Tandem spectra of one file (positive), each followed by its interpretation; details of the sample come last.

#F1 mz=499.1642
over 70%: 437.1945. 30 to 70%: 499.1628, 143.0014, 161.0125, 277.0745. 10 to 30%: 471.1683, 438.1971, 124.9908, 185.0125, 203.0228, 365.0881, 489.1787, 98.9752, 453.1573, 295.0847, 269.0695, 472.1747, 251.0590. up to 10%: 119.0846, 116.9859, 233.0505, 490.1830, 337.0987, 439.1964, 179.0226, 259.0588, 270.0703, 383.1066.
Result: Likely metal adduct ion. Estimated probability 0.78. RT 347 s.

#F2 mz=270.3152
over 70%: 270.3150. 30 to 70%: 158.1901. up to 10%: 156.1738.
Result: [M]+ of C18H40N; best candidate, uncertain: Dimethyldioctylammonium, CCCCCCCC[N+](C)(C)CCCCCCCC. Likely class: Organonitrogen compounds. Estimated probability 0.61. RT 373 s.
Possible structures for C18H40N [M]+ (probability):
- Dimethyldioctylammonium, CCCCCCCC[N+](C)(C)CCCCCCCC: 0.61
- other: 0.39
Assigned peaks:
- 270.3150 = C18H40N+ precursor
- 158.1901 = C10H24N+ (loss of C8H16)
- 156.1738 = C10H22N+ (loss of C8H18)

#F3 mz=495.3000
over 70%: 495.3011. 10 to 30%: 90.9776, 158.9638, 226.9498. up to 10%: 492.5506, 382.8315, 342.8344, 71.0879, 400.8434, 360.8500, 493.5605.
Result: Ion formula C29H45NaO3P+; adduct and structure open. Another ion of the same compound would help confirm this. RT 556 s.

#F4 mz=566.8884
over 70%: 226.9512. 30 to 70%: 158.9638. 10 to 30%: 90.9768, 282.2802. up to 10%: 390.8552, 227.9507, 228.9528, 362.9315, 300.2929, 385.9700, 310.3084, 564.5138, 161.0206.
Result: Likely inorganic or metal-containing ion. Estimated probability 0.80. RT 581 s.

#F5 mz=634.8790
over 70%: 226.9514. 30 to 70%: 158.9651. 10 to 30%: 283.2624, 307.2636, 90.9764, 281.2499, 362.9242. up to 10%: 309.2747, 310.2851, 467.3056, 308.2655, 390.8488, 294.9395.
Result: Likely inorganic or metal-containing ion. Estimated probability 0.80. RT 588 s.

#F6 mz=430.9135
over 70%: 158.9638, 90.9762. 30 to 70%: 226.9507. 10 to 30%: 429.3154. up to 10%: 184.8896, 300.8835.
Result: Reads as salt cluster ion (C6H6O12Na7+). Estimated probability 0.84. RT 591 s.

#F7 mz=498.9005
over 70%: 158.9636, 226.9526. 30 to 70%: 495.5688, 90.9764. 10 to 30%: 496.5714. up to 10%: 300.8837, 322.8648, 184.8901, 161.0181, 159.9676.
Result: Likely inorganic or metal-containing ion. Estimated probability 0.80. RT 593 s.

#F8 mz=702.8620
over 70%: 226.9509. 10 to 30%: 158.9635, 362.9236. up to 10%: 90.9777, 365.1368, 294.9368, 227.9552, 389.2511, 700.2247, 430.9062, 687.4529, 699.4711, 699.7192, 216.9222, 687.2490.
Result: Reads as salt cluster ion (C7H14O21P2Na9+). Estimated probability 0.82. RT 599 s.

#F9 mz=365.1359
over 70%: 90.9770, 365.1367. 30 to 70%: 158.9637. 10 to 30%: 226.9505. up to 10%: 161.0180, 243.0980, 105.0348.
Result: Ion formula probably C20H22NaO5+. A better scan would help confirm this. Much of the strong signal is not assigned to this ion. RT 614 s.

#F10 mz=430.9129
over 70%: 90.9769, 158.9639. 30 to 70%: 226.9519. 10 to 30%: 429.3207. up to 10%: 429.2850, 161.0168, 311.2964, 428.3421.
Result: Likely inorganic or metal-containing ion. Estimated probability 0.80. RT 625 s.

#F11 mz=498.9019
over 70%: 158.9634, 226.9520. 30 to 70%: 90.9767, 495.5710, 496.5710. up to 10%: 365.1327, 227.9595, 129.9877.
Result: Likely inorganic or metal-containing ion. Estimated probability 0.80. RT 626 s.

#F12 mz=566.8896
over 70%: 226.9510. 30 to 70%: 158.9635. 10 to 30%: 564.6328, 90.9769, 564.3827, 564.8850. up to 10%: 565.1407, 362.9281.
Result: Likely inorganic or metal-containing ion. Estimated probability 0.80. RT 628 s.

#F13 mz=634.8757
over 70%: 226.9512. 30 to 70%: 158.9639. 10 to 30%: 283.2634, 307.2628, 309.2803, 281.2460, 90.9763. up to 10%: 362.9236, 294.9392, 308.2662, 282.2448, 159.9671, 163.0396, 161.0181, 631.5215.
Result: Likely inorganic or metal-containing ion. Estimated probability 0.80. RT 632 s.

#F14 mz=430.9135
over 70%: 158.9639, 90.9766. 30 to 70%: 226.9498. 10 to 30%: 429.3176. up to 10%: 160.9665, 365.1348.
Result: Likely inorganic or metal-containing ion. Estimated probability 0.80. RT 655 s.

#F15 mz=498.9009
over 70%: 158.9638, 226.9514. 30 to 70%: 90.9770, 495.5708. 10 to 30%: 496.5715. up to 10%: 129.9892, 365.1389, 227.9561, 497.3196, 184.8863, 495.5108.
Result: Likely inorganic or metal-containing ion. Estimated probability 0.80. RT 663 s.

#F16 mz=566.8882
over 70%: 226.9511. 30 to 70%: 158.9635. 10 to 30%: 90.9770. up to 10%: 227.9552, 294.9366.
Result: Likely inorganic or metal-containing ion. Estimated probability 0.80. RT 664 s.

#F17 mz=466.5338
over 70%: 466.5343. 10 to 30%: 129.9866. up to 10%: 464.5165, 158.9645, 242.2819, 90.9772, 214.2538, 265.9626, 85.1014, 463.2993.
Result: Likely inorganic or metal-containing ion. Estimated probability 0.80. RT 666 s.

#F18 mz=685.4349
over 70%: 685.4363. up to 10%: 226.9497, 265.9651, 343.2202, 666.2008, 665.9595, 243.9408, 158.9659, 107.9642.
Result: Ion formula probably C42H63NaO4P+. Another ion of the same compound would help confirm this. RT 681 s.

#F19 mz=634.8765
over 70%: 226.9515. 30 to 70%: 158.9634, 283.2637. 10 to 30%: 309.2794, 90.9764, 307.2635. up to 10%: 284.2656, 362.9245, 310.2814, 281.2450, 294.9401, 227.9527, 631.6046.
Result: Likely inorganic or metal-containing ion. Estimated probability 0.80. RT 682 s.

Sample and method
Mass spectrometer: impact
Study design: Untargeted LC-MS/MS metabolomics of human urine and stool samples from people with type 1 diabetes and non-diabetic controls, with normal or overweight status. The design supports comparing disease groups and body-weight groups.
Run type: blank
Method: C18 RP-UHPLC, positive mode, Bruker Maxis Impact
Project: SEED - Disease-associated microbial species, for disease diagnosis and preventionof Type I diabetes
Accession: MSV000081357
